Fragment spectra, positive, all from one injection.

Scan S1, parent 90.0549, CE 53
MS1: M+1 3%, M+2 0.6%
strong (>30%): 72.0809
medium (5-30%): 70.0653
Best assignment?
Ion formula C3H8NO2+; adduct and structure open. Much of the strong signal is not assigned to this ion. RT 19.4 min.

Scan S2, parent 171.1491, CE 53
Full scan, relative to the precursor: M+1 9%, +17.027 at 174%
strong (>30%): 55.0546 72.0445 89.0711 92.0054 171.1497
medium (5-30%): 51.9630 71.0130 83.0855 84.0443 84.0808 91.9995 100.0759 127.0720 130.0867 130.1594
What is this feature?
[M+H]+ of C9H18N2O; best candidate, uncertain: 3-Cyclohexyl-1,1-dimethylurea, CN(C)C(=O)NC1CCCCC1. RT 19.4 min.
Ranked candidates for C9H18N2O [M+H]+: 3-Cyclohexyl-1,1-dimethylurea, CN(C)C(=O)NC1CCCCC1 (59%); N,N,4,4,6-pentamethyl-5,6-dihydro-1,3-oxazin-2-amine, CC1CC(C)(C)N=C(N(C)C)O1 (10%); something else (31%)
Annotated peaks: 55.0546 = C4H7+; 72.0445 = C3H6NO+; 83.0855 = C6H11+; 84.0443 = C4H6NO+; 84.0808 = C5H10N+; 89.0711 = C3H9N2O+; 100.0759 = C5H10NO+; 171.1497 = C9H19N2O+ (precursor)

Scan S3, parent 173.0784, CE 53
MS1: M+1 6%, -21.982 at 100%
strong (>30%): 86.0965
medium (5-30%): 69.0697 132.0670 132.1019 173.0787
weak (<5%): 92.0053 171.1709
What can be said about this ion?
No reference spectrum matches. No confident formula. RT 19.4 min.

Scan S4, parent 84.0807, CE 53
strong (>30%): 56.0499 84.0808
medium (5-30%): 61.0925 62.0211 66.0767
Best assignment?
Likely formula C5H9N ([M+H]+, ion C5H10N+). The spectrum may be mixed. RT 19.4 min.

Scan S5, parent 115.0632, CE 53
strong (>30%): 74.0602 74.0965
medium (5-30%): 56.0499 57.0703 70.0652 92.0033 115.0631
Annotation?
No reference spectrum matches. No confident formula. By mass alone: 74.0602 C3H8NO+, 70.0652 C4H8N+, 57.0703 C4H9+, 56.0499 C3H6N+. The spectrum may be mixed. RT 19.4 min.

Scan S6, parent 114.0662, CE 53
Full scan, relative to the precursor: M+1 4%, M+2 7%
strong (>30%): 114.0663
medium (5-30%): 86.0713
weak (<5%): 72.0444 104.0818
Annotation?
Likely Creatinine, CN1CC(=O)NC1=N (C4H7N3O, [M+H]+). RT 19.5 min.
Ranked candidates: Creatinine, CN1CC(=O)NC1=N as [M+H]+ (71%); Creatine, CN(CC(=O)O)C(=N)N as [M+H-H2O]+ (5%); something else (24%)
Annotated peaks: 72.0444 = C3H6NO+; 86.0713 = C3H8N3+; 114.0663 = C4H8N3O+ (precursor)

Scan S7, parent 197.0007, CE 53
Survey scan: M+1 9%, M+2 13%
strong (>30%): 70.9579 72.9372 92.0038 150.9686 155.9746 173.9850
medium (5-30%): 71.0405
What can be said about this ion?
Likely inorganic or metal-containing ion. RT 19.5 min.

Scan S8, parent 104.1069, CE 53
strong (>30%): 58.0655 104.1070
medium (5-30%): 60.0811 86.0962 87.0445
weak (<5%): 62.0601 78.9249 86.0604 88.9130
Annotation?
Best structure, with high confidence: Choline, C[N+](C)(C)CCO (C5H14NO, [M]+). Likely class: Organonitrogen compounds. This scan alone may not settle the call. The spectrum may be mixed. RT 19.5 min.
Ranked candidates for C5H14NO [M]+: Choline, C[N+](C)(C)CCO (91%); something else (9%)
Annotated peaks: 58.0655 = C3H8N+ dimethyliminium; 60.0811 = C3H10N+ protonated trimethylamine; 62.0601 = C2H8NO+; 86.0962 = C5H12N+; 104.1070 = C5H14NO+ (precursor)

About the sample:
MS platform: Thermo Q Exactive Orbitrap
Run type: pooled QC
Sample: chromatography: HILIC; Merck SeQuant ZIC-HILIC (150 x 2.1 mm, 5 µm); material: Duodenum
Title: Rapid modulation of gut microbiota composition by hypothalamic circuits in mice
